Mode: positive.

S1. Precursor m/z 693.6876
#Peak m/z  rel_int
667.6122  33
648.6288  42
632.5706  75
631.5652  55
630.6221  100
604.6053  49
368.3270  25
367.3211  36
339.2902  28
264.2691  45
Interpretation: Likely inorganic or metal-containing ion. A better scan would help confirm this. Estimated probability 0.77. Retention time: 8.6 min.

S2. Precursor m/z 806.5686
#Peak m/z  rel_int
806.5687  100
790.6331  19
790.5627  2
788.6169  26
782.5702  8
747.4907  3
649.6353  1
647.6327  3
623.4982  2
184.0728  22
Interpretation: Best ion formula, uncertain: C46H81NO8P+. Retention time: 8.9 min.

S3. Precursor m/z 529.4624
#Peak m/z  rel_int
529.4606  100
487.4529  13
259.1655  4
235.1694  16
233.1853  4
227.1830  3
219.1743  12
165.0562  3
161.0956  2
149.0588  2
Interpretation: Best ion formula, uncertain: C35H61O3+. Estimated probability 0.66. Retention time: 9.0 min.
Possible structures for C35H60O3 [M+H]+ (probability): CCCCCCCCCCCCCCCCCCOC(=O)C=Cc1cc(C(C)(C)C)c(O)c(C(C)(C)C)c1, p=12% | something else, p=88%
Peaks: 529.4606 C35H61O3+ (precursor) | 487.4529 C33H59O2+ (loss of C2H2O) | 235.1694 C15H23O2+ | 219.1743 C15H23O+ | 165.0562 C9H9O3+ | 161.0956 C11H13O+ | 149.0588 C9H9O2+

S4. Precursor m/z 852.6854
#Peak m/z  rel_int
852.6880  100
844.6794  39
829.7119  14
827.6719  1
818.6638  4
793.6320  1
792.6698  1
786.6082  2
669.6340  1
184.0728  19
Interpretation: Best ion formula, uncertain: C50H95NO7P+. Retention time: 8.6 min.

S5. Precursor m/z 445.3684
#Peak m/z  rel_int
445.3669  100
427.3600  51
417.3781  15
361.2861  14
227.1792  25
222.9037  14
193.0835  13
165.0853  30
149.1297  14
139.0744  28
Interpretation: Best ion formula, uncertain: C29H49O3+. Estimated probability 0.65. Retention time: 8.8 min.
Possible structures for C29H48O3 [M+H]+ (probability): b-hydroxy-4b-methyl-5a-cholest-7-ene-4a-carboxylate, CC(C)CCCC(C)C1CCC2C3=CCC4C(C)(CCC(O)C4(C)C(=O)O)C3CCC21C, p=8% | CC(C)CCCC(C)C1CCC2C3CCC4C(C)(C)OC5CC(=O)OCC54C3CCC12C, p=4% | something else, p=88%
Peaks: 445.3669 C29H49O3+ (precursor) | 427.3600 C29H47O2+ (loss of H2O) | 227.1792 C17H23+ | 139.0744 C8H11O2+

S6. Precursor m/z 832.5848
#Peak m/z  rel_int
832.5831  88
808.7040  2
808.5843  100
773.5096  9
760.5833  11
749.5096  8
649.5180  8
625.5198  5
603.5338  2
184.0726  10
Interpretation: Best ion formula, uncertain: C48H83NO8P+. A better scan would help confirm this. Retention time: 8.7 min.

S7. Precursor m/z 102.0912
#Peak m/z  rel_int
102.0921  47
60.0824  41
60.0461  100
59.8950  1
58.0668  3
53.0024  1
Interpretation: Best ion formula, uncertain: C5H12NO+. Retention time: 8.9 min.

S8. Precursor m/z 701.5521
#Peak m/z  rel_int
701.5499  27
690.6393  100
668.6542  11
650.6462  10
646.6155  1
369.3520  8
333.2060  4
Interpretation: Best ion formula, uncertain: C45H74NaO4+. Another ion of the same compound would help confirm this. Much of the strong signal is not assigned to this ion. Retention time: 8.7 min.

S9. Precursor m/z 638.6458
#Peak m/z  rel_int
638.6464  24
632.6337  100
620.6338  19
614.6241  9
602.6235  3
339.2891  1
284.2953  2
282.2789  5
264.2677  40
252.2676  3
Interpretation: Composition C41H84NO3+; not identified further. Much of the strong signal is not assigned to this ion. Retention time: 9.0 min.

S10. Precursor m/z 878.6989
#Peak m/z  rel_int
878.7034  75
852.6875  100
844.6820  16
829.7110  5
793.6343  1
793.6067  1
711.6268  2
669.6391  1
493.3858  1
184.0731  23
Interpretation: Probably PC O-44:5, C52H96NO7P, as [M+H]+. Estimated probability 0.82. Retention time: 8.6 min.
Peaks: 878.7034 C52H97NO7P+ (precursor) | 852.6875 C50H95NO7P+ (loss of C2H2) | 184.0731 C5H15NO4P+

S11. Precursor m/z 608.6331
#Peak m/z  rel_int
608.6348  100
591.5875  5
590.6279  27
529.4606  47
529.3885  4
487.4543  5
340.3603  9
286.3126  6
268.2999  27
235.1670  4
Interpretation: Likely formula C40H81NO2 ([M+H]+, ion C40H82NO2+). Estimated probability 0.96. Retention time: 9.0 min.
Possible structures for C40H81NO2 [M+H]+ (probability): N-[(2S,3R)-3-hydroxyoctadecan-2-yl]docosanamide, CCCCCCCCCCCCCCCCCCCCCC(=O)NC(C)C(O)CCCCCCCCCCCCCCC, p=19% | CCCCCCCCCCCCCCCCCCCCCC(=O)NC(CO)CCCCCCCCCCCCCCCC (in silico), p=4% | something else, p=77%
Peaks: 608.6348 C40H82NO2+ (precursor) | 590.6279 C40H80NO+ (loss of H2O) | 340.3603 C22H46NO+ | 286.3126 C18H40NO+ | 268.2999 C18H38N+

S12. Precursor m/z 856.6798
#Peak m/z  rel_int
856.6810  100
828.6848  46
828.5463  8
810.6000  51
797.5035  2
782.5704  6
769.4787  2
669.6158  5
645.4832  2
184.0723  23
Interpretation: Best ion formula, uncertain: C49H95NO8P+. Estimated probability 0.58. Retention time: 8.5 min.
Peaks: 856.6810 C49H95NO8P+ (precursor) | 828.6848 C48H95NO7P+ (loss of CO) | 669.6158 C45H81O3+ (loss of C4H14NO5P) | 184.0723 C5H15NO4P+

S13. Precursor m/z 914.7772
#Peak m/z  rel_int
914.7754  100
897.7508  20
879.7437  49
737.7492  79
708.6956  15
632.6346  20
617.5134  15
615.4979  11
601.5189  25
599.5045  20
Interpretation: Best ion formula, uncertain: C57H104NO7+. A better scan would help confirm this. Estimated probability 0.74. Retention time: 9.0 min.
Peaks: 914.7754 C57H104NO7+ (precursor) | 897.7508 C57H101O7+ (loss of NH3) | 879.7437 C57H99O6+ (loss of H2O + NH3) | 737.7492 C52H97O+ (loss of C5H7NO6) | 632.6346 C42H82NO2+ | 617.5134 C39H69O5+ | 615.4979 C39H67O5+ | 601.5189 C39H69O4+ | 599.5045 C39H67O4+

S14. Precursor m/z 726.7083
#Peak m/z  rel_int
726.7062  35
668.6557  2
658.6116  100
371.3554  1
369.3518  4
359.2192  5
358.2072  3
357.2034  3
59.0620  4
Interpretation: Best ion formula, uncertain: C49H92NO2+. A better scan would help confirm this. Retention time: 8.8 min.

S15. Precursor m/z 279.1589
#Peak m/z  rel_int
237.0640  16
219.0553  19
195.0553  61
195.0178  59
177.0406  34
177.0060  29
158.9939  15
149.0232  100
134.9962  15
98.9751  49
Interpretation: Likely formula C16H22O4 ([M+H]+, ion C16H23O4+). Much of the strong signal is not assigned to this ion. Retention time: 8.7 min.

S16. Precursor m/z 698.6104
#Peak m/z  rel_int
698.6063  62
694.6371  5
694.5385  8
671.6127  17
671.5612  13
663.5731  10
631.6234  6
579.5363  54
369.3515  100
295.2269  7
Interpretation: Likely formula C45H76O4 ([M+NH4]+, ion C45H80NO4+). Class: Steroids and steroid derivatives. Estimated probability 0.94. Retention time: 8.6 min.
Peaks: 698.6063 C45H80NO4+ (precursor) | 663.5731 C45H75O3+ (loss of H2O + NH3) | 579.5363 C37H71O4+ (loss of C8H9N) | 369.3515 C27H45+ | 295.2269 C18H31O3+

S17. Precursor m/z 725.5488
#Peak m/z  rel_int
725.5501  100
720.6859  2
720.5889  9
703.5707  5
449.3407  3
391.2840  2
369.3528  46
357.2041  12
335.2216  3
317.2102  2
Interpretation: [M+Na]+ of C47H74O4; best candidate, uncertain: CCCCCC(O)C=CC1C(=O)C=CC1CC=CCCCC(=O)OC1CCC2(C)C(=CCC3C2CCC2(C)C(C(C)CCCC(C)C)CCC32)C1. Class: Steroids and steroid derivatives. Another ion of the same compound would help confirm this. Estimated probability 0.61. Retention time: 8.9 min.

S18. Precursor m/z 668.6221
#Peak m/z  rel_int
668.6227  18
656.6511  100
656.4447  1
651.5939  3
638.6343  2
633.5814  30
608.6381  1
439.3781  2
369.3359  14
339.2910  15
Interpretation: Composition C41H82NO5+; not identified further. Much of the strong signal is not assigned to this ion. Retention time: 9.0 min.

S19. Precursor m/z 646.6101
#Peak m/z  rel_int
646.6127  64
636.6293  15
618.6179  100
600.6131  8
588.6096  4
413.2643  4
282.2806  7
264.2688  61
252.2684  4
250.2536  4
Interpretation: Probably Cer 40:0;O2, C40H81NO3, as [M+Na]+. Another ion of the same compound would help confirm this. Estimated probability 0.76. Retention time: 8.7 min.
Peaks: 646.6127 C40H81NNaO3+ (precursor) | 618.6179 C39H81NNaO2+ (loss of CO) | 282.2806 C18H36NO+ | 252.2684 C17H34N+

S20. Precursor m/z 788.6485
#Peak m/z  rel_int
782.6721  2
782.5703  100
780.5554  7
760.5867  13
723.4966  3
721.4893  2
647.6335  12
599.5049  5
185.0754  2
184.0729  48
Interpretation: Best ion formula, uncertain: C45H91NO7P+. Retention time: 8.9 min.

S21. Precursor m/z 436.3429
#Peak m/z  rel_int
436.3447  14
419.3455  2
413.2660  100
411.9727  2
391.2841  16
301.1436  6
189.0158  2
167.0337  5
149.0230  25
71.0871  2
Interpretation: Composition C26H46NO4+; not identified further. A better scan would help confirm this. Much of the strong signal is not assigned to this ion. Retention time: 8.9 min.

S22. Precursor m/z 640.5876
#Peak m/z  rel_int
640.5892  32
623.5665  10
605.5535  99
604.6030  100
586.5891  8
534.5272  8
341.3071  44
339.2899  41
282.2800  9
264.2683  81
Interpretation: Composition C39H78NO5+; not identified further. Class: Glycerolipids. Estimated probability 1.00. Retention time: 8.6 min.
Peaks: 640.5892 C39H78NO5+ (precursor) | 623.5665 C39H75O5+ (loss of NH3) | 605.5535 C39H73O4+ (loss of H2O + NH3) | 534.5272 C35H68NO2+ (loss of C4H10O3) | 341.3071 C21H41O3+ | 339.2899 C21H39O3+ | 282.2800 C18H36NO+ | 264.2683 C18H34N+

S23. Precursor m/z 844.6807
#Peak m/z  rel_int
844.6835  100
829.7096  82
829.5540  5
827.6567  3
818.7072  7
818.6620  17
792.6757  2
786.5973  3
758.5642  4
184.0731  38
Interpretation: Best ion formula, uncertain: C48H95NO8P+. A better scan would help confirm this. Retention time: 8.6 min.

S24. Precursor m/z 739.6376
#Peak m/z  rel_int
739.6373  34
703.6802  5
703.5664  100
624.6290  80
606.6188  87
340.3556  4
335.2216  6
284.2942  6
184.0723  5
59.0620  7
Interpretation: Best ion formula, uncertain: C47H83N2O4+. Another ion of the same compound would help confirm this. Retention time: 8.7 min.

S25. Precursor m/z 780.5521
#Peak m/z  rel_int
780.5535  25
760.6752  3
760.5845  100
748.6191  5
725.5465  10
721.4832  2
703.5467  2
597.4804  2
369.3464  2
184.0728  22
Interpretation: Composition C42H80NNaO8P+; not identified further. Much of the strong signal is not assigned to this ion. Retention time: 8.9 min.

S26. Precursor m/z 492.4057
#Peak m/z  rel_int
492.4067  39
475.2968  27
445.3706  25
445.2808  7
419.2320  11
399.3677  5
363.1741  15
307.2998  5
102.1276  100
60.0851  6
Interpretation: Best ion formula, uncertain: C30H54NO4+. A better scan would help confirm this. Estimated probability 0.77. Retention time: 8.8 min.
Peaks: 492.4067 C30H54NO4+ (precursor) | 445.3706 C29H49O3+ (loss of CH5NO) | 307.2998 C21H39O+ (loss of C9H15NO3) | 102.1276 C6H16N+

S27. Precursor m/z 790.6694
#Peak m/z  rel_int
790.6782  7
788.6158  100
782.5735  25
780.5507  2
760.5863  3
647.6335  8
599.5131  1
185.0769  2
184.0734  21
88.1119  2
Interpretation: Best ion formula, uncertain: C45H93NO7P+. Much of the strong signal is not assigned to this ion. Retention time: 8.9 min.

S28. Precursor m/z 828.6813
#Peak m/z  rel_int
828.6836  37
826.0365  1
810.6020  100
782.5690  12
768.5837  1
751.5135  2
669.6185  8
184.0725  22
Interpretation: Best ion formula, uncertain: C48H95NO7P+. A better scan would help confirm this. Much of the strong signal is not assigned to this ion. Retention time: 8.5 min.

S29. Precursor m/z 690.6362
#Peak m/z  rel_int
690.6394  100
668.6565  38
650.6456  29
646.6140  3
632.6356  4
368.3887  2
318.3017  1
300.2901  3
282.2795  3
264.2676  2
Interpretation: Composition C42H85NNaO4+; not identified further. Another ion of the same compound would help confirm this. Retention time: 8.7 min.

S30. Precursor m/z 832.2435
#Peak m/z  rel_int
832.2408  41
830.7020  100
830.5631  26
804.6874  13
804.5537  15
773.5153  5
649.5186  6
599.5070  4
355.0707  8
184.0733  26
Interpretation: Likely siloxane background ion. A better scan would help confirm this. Estimated probability 0.93. Retention time: 9.1 min.

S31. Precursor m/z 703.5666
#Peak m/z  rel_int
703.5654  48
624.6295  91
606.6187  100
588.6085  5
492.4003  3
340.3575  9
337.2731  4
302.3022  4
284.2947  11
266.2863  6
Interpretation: Best ion formula, uncertain: C45H76NaO4+. A better scan would help confirm this. Much of the strong signal is not assigned to this ion. Retention time: 8.7 min.

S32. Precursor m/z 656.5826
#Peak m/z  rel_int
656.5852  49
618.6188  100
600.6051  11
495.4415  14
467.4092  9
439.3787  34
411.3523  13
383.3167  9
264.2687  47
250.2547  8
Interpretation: Composition C39H78NO6+; not identified further. Retention time: 8.8 min.

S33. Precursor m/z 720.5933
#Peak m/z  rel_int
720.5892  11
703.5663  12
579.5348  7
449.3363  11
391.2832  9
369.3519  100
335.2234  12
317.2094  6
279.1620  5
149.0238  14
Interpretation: [M+NH4]+ of C47H74O4; best candidate, uncertain: CCCCCC(O)C=CC1C(=O)C=CC1CC=CCCCC(=O)OC1CCC2(C)C(=CCC3C2CCC2(C)C(C(C)CCCC(C)C)CCC32)C1. Class: Steroids and steroid derivatives. Estimated probability 0.59. Retention time: 8.9 min.
Possible structures for C47H74O4 [M+NH4]+ (probability): CCCCCC(O)C=CC1C(=O)C=CC1CC=CCCCC(=O)OC1CCC2(C)C(=CCC3C2CCC2(C)C(C(C)CCCC(C)C)CCC32)C1, p=59% | something else, p=41%
Peaks: 720.5892 C47H78NO4+ (precursor) | 703.5663 C47H75O4+ (loss of NH3) | 579.5348 C37H71O4+ (loss of C10H7N) | 391.2832 C24H39O4+ | 369.3519 C27H45+ | 335.2234 C20H31O4+ | 317.2094 C20H29O3+ | 149.0238 C8H5O3+

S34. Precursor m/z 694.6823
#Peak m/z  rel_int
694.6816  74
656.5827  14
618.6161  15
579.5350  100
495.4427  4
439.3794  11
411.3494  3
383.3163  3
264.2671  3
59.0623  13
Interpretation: Likely inorganic or metal-containing ion. A better scan would help confirm this. Estimated probability 0.78. Retention time: 8.8 min.

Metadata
Sample origin: Mus musculus
Material: plasma
Time: 10 months
Treatment: maternal Mediterranean high-fat diet, no BPA
Study: Metabolomics Workbench ST000670 - GNPS - Exposure to high fat diets and bisphenol
